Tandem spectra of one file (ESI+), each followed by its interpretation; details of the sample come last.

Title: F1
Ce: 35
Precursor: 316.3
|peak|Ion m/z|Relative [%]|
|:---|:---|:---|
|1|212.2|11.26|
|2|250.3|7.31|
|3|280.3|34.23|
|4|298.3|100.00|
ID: Best ion formula, uncertain: C18H38NO3+. A better scan would help confirm this. Elutes at 2027 s.

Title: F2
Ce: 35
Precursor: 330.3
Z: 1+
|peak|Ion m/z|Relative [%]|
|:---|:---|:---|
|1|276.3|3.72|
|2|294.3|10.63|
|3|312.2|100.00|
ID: Best ion formula, uncertain: C18H36NO4+. A better scan would help confirm this. Elutes at 2027 s.

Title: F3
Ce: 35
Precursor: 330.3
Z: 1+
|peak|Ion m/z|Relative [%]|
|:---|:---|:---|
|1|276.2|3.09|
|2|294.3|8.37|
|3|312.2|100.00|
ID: Best ion formula, uncertain: C18H36NO4+. A better scan would help confirm this. Elutes at 2026 s.

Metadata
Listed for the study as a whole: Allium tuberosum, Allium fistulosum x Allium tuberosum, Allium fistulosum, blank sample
Acquired on: LTQ-FT (Thermo Fisher Scientific)
This injection: organism: Allium fistulosum x Allium tuberosum; cultivar: Nakamidori; tissue: leaf
Data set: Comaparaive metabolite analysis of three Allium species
